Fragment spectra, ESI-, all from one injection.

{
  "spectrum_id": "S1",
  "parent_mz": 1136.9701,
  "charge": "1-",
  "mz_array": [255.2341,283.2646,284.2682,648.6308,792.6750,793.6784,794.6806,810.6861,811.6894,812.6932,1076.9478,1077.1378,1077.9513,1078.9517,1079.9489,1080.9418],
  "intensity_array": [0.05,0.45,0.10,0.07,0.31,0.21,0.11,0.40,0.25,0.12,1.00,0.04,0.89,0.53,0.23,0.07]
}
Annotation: Tentative composition C68H130NO11-. This ion alone may not settle the call. It comes off at 15.5 min.
Fragment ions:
m/z 1080.9418 C65H126NO10- (loss of C3H4O)
m/z 1079.9489 C66H127O10- (loss of C2H3NO)
m/z 1078.9517 C66H128NO9- (loss of C2H2O2)
m/z 1076.9478 C66H126NO9- (loss of C2H4O2)
m/z 810.6861 C48H92NO8-
m/z 793.6784 C45H93O10-
m/z 792.6750 C48H90NO7-
m/z 648.6308 C42H82NO3-
m/z 283.2646 C18H35O2-
m/z 255.2341 C16H31O2-

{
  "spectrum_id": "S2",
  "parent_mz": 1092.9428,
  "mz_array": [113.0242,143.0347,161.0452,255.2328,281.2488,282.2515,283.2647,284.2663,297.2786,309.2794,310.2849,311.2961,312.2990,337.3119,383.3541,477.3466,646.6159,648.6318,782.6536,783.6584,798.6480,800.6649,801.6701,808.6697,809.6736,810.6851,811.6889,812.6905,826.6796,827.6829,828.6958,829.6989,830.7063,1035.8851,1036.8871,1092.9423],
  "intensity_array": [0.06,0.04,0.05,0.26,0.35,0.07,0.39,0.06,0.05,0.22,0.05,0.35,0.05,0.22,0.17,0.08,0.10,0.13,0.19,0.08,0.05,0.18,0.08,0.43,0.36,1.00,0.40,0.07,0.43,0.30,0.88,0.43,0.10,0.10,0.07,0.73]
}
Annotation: Ion C66H126NO10-, likely [M-H]- of C66H127NO10; structure open. Class: Sphingolipids. This scan alone may not settle the call. It comes off at 15.5 min.
Fragment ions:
m/z 1092.9423 precursor
m/z 1035.8851 C63H119O10- (loss of C3H7N)
m/z 830.7063 C48H96NO9-
m/z 828.6958 C48H94NO9-
m/z 826.6796 C48H92NO9-
m/z 810.6851 C48H92NO8-
m/z 808.6697 C48H90NO8-
m/z 800.6649 C46H90NO9-
m/z 798.6480 C46H88NO9-
m/z 782.6536 C46H88NO8-
m/z 648.6318 C42H82NO3-
m/z 646.6159 C42H80NO3-
m/z 383.3541 C24H47O3-
m/z 337.3119 C22H41O2-
m/z 311.2961 C20H39O2-
m/z 309.2794 C20H37O2-
m/z 297.2786 C19H37O2-
m/z 283.2647 C18H35O2-
m/z 281.2488 C18H33O2-
m/z 255.2328 C16H31O2-
m/z 161.0452 C6H9O5-
m/z 143.0347 C6H7O4-
m/z 113.0242 C5H5O3-
Structure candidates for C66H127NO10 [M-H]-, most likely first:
CCCCCCCCCCCCCC=CC(O)C(COC1OC(CO)C(O)C(O)C1OC(=O)CCCCCCCCCCCCCCCCC)NC(=O)C(O)CCCCCCCCCCCCCCCCCCCCCC: 7%
CCCCCCCCCCCCCC=CC(O)C(COC1OC(CO)C(O)C(O)C1O)NC(=O)C(CCCCCCCCCCCCCCCCCCCCCC)OC(=O)CCCCCCCCCCCCCCCCC: 6%
none of these: 87%

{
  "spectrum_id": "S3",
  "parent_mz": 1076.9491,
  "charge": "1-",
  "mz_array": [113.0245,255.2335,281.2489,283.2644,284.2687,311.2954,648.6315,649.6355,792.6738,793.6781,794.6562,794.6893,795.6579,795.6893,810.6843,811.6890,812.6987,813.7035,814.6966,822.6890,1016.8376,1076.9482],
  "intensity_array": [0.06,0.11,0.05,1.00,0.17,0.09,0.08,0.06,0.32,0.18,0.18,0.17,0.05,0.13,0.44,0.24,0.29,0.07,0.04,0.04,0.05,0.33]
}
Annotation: Ion C66H126NO9-, likely [M-H]- of C66H127NO9; structure open. It comes off at 15.6 min.
Fragment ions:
m/z 1076.9482 precursor
m/z 822.6890 C49H92NO8-
m/z 812.6987 C48H94NO8-
m/z 810.6843 C48H92NO8-
m/z 794.6893 C48H92NO7-
m/z 794.6562 C47H88NO8-
m/z 792.6738 C48H90NO7-
m/z 648.6315 C42H82NO3-
m/z 311.2954 C20H39O2-
m/z 283.2644 C18H35O2-
m/z 281.2489 C18H33O2-
m/z 255.2335 C16H31O2-
m/z 113.0245 C5H5O3-
Structure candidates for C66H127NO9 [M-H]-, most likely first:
CCCCCCCCCCCCCC=CC(O)C(COC1OC(CO)C(O)C(O)C1OC(=O)CCCCCCCCCCCCCCCCC)NC(=O)CCCCCCCCCCCCCCCCCCCCCCC (in silico): 17%
none of these: 83%

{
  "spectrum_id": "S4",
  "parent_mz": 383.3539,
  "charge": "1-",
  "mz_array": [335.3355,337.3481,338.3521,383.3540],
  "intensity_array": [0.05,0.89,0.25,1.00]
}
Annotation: Ion formula C24H47O3-; adduct and structure open. Class: Fatty Acyls. This scan alone may not settle the call. It comes off at 15.6 min.
Fragment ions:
m/z 383.3540 precursor
m/z 337.3481 C23H45O- (loss of CH2O2)

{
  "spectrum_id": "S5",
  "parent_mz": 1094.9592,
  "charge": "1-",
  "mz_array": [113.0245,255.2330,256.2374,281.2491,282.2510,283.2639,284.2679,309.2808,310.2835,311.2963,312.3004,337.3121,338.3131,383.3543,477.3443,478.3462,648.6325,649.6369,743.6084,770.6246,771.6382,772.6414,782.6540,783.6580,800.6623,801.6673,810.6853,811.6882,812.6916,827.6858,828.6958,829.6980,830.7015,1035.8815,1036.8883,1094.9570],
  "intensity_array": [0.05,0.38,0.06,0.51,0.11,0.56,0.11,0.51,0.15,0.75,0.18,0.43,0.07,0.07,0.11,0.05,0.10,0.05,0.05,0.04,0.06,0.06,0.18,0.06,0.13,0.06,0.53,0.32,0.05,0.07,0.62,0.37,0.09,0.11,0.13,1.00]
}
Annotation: Neutral losses: C3H9N to 1035.8815. It comes off at 15.6 min.

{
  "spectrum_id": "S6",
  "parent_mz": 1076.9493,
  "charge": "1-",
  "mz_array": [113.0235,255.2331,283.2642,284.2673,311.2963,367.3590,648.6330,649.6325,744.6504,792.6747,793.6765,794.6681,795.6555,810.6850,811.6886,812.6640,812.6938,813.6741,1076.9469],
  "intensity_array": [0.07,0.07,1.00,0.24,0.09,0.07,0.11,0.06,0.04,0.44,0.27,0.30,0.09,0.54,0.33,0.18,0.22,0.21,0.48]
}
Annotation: Ion C66H126NO9-, likely [M-H]- of C66H127NO9; structure open. It comes off at 15.5 min.
Fragment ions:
m/z 1076.9469 precursor
m/z 812.6938 C48H94NO8-
m/z 812.6640 C47H90NO9-
m/z 810.6850 C48H92NO8-
m/z 792.6747 C48H90NO7-
m/z 744.6504 C47H86NO5-
m/z 648.6330 C42H82NO3-
m/z 367.3590 C24H47O2-
m/z 311.2963 C20H39O2-
m/z 283.2642 C18H35O2-
m/z 255.2331 C16H31O2-
m/z 113.0235 C5H5O3-
Structure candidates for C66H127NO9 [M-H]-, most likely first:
CCCCCCCCCCCCCC=CC(O)C(COC1OC(CO)C(O)C(O)C1OC(=O)CCCCCCCCCCCCCCCCC)NC(=O)CCCCCCCCCCCCCCCCCCCCCCC (in silico): 17%
none of these: 83%

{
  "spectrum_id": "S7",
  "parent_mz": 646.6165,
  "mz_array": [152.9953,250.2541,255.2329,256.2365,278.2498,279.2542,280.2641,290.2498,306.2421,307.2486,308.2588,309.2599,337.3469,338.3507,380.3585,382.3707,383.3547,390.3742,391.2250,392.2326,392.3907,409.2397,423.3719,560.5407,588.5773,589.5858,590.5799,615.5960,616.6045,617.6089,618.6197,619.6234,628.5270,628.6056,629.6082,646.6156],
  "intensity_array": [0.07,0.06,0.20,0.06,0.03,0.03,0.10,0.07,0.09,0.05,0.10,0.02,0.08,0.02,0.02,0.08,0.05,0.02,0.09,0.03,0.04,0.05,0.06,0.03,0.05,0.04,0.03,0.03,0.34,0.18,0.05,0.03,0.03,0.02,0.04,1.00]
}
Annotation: Tentative composition C42H80NO3-. It comes off at 15.6 min.
Fragment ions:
m/z 646.6156 precursor
m/z 628.6056 C42H78NO2- (loss of H2O)
m/z 618.6197 C41H80NO2- (loss of CO)
m/z 616.6045 C41H78NO2- (loss of CH2O)
m/z 588.5773 C39H74NO2- (loss of C3H6O)
m/z 560.5407 C37H70NO2- (loss of C5H10O)
m/z 392.3907 C26H50NO-
m/z 390.3742 C26H48NO-
m/z 383.3547 C24H47O3-
m/z 382.3707 C24H48NO2-
m/z 337.3469 C23H45O-
m/z 308.2588 C19H34NO2-
m/z 306.2421 C19H32NO2-
m/z 290.2498 C19H32NO-
m/z 280.2641 C18H34NO-
m/z 278.2498 C18H32NO-
m/z 255.2329 C16H31O2-
m/z 250.2541 C17H32N-
Structure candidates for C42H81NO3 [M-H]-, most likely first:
CCCCCCCCCC=CCCC=CCC(CO)NC(=O)C(O)CCCCCCCCCCCCCCCCCCCCCC (in silico): 19%
none of these: 81%

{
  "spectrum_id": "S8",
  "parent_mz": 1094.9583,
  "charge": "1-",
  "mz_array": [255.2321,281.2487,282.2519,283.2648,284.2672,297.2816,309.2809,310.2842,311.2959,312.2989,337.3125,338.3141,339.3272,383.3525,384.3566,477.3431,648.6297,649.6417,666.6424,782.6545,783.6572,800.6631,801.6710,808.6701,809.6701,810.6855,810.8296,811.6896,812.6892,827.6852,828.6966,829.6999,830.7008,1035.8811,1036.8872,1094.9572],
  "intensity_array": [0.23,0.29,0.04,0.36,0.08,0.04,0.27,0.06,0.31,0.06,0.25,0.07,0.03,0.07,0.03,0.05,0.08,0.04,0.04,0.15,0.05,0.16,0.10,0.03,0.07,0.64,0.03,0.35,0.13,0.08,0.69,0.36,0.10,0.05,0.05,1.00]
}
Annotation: Tentative composition C66H128NO10-. This ion alone may not settle the call. It comes off at 15.5 min.
Fragment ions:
m/z 1094.9572 precursor
m/z 1035.8811 C63H119O10- (loss of C3H9N)
m/z 828.6966 C48H94NO9-
m/z 810.8296 C52H108NO4-
m/z 810.6855 C48H92NO8-
m/z 808.6701 C48H90NO8-
m/z 800.6631 C46H90NO9-
m/z 782.6545 C46H88NO8-
m/z 666.6424 C42H84NO4-
m/z 648.6297 C42H82NO3-
m/z 477.3431 C25H49O8-
m/z 383.3525 C24H47O3-
m/z 339.3272 C22H43O2-
m/z 337.3125 C22H41O2-
m/z 311.2959 C20H39O2-
m/z 309.2809 C20H37O2-
m/z 297.2816 C19H37O2-
m/z 283.2648 C18H35O2-
m/z 281.2487 C18H33O2-
m/z 255.2321 C16H31O2-

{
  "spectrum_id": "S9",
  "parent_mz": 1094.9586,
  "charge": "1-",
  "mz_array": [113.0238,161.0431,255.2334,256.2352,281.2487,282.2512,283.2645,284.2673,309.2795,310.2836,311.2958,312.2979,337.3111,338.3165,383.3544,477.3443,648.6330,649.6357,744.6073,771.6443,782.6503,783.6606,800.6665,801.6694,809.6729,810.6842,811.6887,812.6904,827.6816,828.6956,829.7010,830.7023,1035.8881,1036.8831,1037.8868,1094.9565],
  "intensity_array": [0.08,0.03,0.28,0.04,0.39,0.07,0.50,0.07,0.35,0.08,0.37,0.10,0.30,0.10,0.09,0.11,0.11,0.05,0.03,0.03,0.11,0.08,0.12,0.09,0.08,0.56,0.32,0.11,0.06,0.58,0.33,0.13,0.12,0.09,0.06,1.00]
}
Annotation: Tentative composition C66H128NO10-. This ion alone may not settle the call. It comes off at 15.6 min.
Fragment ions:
m/z 1094.9565 precursor
m/z 1036.8831 C62H118NO10- (loss of C4H10)
m/z 1035.8881 C63H119O10- (loss of C3H9N)
m/z 828.6956 C48H94NO9-
m/z 810.6842 C48H92NO8-
m/z 800.6665 C46H90NO9-
m/z 782.6503 C46H88NO8-
m/z 648.6330 C42H82NO3-
m/z 477.3443 C25H49O8-
m/z 383.3544 C24H47O3-
m/z 337.3111 C22H41O2-
m/z 311.2958 C20H39O2-
m/z 309.2795 C20H37O2-
m/z 283.2645 C18H35O2-
m/z 281.2487 C18H33O2-
m/z 255.2334 C16H31O2-
m/z 113.0238 C5H5O3-

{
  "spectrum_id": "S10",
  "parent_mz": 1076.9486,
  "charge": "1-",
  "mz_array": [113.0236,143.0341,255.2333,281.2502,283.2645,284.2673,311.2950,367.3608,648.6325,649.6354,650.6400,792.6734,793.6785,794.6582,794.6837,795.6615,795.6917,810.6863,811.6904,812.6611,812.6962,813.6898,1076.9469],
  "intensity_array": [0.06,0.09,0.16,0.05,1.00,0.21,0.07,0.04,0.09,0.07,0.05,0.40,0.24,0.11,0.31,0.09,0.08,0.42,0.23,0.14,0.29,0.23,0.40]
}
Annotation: Ion C66H126NO9-, likely [M-H]- of C66H127NO9; structure open. It comes off at 15.6 min.
Fragment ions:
m/z 1076.9469 precursor
m/z 813.6898 C48H93O9-
m/z 812.6962 C48H94NO8-
m/z 812.6611 C47H90NO9-
m/z 810.6863 C48H92NO8-
m/z 794.6837 C48H92NO7-
m/z 794.6582 C47H88NO8-
m/z 792.6734 C48H90NO7-
m/z 648.6325 C42H82NO3-
m/z 367.3608 C24H47O2-
m/z 311.2950 C20H39O2-
m/z 283.2645 C18H35O2-
m/z 281.2502 C18H33O2-
m/z 255.2333 C16H31O2-
m/z 143.0341 C6H7O4-
m/z 113.0236 C5H5O3-
Structure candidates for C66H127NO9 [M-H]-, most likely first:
CCCCCCCCCCCCCC=CC(O)C(COC1OC(CO)C(O)C(O)C1OC(=O)CCCCCCCCCCCCCCCCC)NC(=O)CCCCCCCCCCCCCCCCCCCCCCC (in silico): 17%
none of these: 83%

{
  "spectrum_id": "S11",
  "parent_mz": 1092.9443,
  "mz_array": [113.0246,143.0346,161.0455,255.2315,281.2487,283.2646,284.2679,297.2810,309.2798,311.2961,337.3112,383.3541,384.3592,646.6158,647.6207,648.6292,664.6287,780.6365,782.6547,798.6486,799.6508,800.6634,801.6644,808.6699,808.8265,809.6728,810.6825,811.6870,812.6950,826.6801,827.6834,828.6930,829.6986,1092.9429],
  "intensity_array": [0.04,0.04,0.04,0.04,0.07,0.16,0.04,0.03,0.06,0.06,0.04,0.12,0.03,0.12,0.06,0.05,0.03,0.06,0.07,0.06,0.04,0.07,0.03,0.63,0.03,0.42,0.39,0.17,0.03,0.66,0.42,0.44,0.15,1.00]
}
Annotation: Ion C66H126NO10-, likely [M-H]- of C66H127NO10; structure open. Class: Sphingolipids. It comes off at 15.5 min.
Fragment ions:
m/z 1092.9429 precursor
m/z 828.6930 C48H94NO9-
m/z 826.6801 C48H92NO9-
m/z 812.6950 C48H94NO8-
m/z 810.6825 C48H92NO8-
m/z 808.8265 C56H106NO-
m/z 808.6699 C48H90NO8-
m/z 800.6634 C46H90NO9-
m/z 798.6486 C46H88NO9-
m/z 782.6547 C46H88NO8-
m/z 780.6365 C46H86NO8-
m/z 664.6287 C42H82NO4-
m/z 648.6292 C42H82NO3-
m/z 646.6158 C42H80NO3-
m/z 383.3541 C24H47O3-
m/z 337.3112 C22H41O2-
m/z 311.2961 C20H39O2-
m/z 309.2798 C20H37O2-
m/z 297.2810 C19H37O2-
m/z 283.2646 C18H35O2-
m/z 281.2487 C18H33O2-
m/z 255.2315 C16H31O2-
m/z 161.0455 C6H9O5-
m/z 143.0346 C6H7O4-
m/z 113.0246 C5H5O3-
Structure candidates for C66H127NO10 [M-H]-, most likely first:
CCCCCCCCCCCCCC=CC(O)C(COC1OC(CO)C(O)C(O)C1OC(=O)CCCCCCCCCCCCCCCCC)NC(=O)C(O)CCCCCCCCCCCCCCCCCCCCCC: 8%
CCCCCCCCCCCCCC=CC(O)C(COC1OC(CO)C(O)C(O)C1O)NC(=O)C(CCCCCCCCCCCCCCCCCCCCCC)OC(=O)CCCCCCCCCCCCCCCCC: 7%
none of these: 85%

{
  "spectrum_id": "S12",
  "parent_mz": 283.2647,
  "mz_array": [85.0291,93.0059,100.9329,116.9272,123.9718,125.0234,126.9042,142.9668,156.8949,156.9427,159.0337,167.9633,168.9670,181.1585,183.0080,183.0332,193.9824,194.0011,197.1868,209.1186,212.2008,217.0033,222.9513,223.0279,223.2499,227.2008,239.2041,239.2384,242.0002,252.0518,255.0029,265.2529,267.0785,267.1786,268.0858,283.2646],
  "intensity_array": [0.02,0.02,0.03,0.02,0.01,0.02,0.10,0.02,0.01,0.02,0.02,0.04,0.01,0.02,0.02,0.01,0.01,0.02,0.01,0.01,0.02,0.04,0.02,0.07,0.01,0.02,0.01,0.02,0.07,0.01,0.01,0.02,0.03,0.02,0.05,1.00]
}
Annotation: Tentative composition C18H35O2-. May be an in-source fragment. It comes off at 15.6 min.

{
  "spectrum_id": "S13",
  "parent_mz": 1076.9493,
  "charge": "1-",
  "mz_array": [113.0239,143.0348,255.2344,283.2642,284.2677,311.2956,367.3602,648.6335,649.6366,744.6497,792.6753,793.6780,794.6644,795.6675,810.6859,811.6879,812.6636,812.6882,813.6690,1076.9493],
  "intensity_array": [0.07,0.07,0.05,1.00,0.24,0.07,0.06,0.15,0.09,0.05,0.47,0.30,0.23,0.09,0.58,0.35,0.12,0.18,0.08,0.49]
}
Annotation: Ion C66H126NO9-, likely [M-H]- of C66H127NO9; structure open. It comes off at 15.5 min.
Fragment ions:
m/z 1076.9493 precursor
m/z 812.6636 C47H90NO9-
m/z 810.6859 C48H92NO8-
m/z 792.6753 C48H90NO7-
m/z 744.6497 C47H86NO5-
m/z 648.6335 C42H82NO3-
m/z 367.3602 C24H47O2-
m/z 311.2956 C20H39O2-
m/z 283.2642 C18H35O2-
m/z 255.2344 C16H31O2-
m/z 143.0348 C6H7O4-
m/z 113.0239 C5H5O3-
Structure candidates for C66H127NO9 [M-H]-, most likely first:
CCCCCCCCCCCCCC=CC(O)C(COC1OC(CO)C(O)C(O)C1OC(=O)CCCCCCCCCCCCCCCCC)NC(=O)CCCCCCCCCCCCCCCCCCCCCCC (in silico): 17%
none of these: 83%

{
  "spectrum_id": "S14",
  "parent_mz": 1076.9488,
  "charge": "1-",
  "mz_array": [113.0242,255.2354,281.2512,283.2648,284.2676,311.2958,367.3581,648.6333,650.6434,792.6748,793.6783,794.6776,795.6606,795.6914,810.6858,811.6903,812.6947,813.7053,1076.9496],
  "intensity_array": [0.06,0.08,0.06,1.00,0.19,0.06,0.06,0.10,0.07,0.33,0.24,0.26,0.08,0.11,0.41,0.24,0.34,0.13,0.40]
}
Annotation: Ion C66H126NO9-, likely [M-H]- of C66H127NO9; structure open. It comes off at 15.6 min.
Fragment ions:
m/z 1076.9496 precursor
m/z 812.6947 C48H94NO8-
m/z 810.6858 C48H92NO8-
m/z 792.6748 C48H90NO7-
m/z 650.6434 C42H84NO3-
m/z 648.6333 C42H82NO3-
m/z 367.3581 C24H47O2-
m/z 311.2958 C20H39O2-
m/z 283.2648 C18H35O2-
m/z 281.2512 C18H33O2-
m/z 255.2354 C16H31O2-
m/z 113.0242 C5H5O3-
Structure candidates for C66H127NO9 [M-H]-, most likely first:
CCCCCCCCCCCCCC=CC(O)C(COC1OC(CO)C(O)C(O)C1OC(=O)CCCCCCCCCCCCCCCCC)NC(=O)CCCCCCCCCCCCCCCCCCCCCCC (in silico): 17%
none of these: 83%

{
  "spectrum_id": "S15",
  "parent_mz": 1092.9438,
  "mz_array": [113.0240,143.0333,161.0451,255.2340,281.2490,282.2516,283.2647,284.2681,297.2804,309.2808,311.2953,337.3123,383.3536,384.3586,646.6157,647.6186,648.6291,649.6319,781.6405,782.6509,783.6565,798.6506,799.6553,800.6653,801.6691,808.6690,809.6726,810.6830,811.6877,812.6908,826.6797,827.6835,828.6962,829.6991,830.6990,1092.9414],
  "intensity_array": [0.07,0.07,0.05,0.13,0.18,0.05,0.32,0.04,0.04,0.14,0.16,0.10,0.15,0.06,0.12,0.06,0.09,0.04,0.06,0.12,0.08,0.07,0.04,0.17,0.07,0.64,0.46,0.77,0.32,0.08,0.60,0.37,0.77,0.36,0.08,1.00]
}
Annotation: Ion C66H126NO10-, likely [M-H]- of C66H127NO10; structure open. Class: Sphingolipids. This scan alone may not settle the call. It comes off at 15.5 min.
Fragment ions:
m/z 1092.9414 precursor
m/z 828.6962 C48H94NO9-
m/z 826.6797 C48H92NO9-
m/z 810.6830 C48H92NO8-
m/z 808.6690 C48H90NO8-
m/z 800.6653 C46H90NO9-
m/z 798.6506 C46H88NO9-
m/z 782.6509 C46H88NO8-
m/z 648.6291 C42H82NO3-
m/z 646.6157 C42H80NO3-
m/z 383.3536 C24H47O3-
m/z 337.3123 C22H41O2-
m/z 311.2953 C20H39O2-
m/z 309.2808 C20H37O2-
m/z 297.2804 C19H37O2-
m/z 283.2647 C18H35O2-
m/z 281.2490 C18H33O2-
m/z 255.2340 C16H31O2-
m/z 161.0451 C6H9O5-
m/z 113.0240 C5H5O3-
Structure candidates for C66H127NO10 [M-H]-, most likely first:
CCCCCCCCCCCCCC=CC(O)C(COC1OC(CO)C(O)C(O)C1OC(=O)CCCCCCCCCCCCCCCCC)NC(=O)C(O)CCCCCCCCCCCCCCCCCCCCCC: 7%
CCCCCCCCCCCCCC=CC(O)C(COC1OC(CO)C(O)C(O)C1O)NC(=O)C(CCCCCCCCCCCCCCCCCCCCCC)OC(=O)CCCCCCCCCCCCCCCCC: 6%
none of these: 87%

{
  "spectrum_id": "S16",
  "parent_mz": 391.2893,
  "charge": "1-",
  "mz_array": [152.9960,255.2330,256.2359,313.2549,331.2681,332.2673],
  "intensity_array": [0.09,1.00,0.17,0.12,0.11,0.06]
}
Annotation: Tentative composition C24H39O4-. It comes off at 15.6 min.
Fragment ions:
m/z 313.2549 C22H33O- (loss of C2H6O3)
m/z 255.2330 C16H31O2- (loss of C8H8O2)

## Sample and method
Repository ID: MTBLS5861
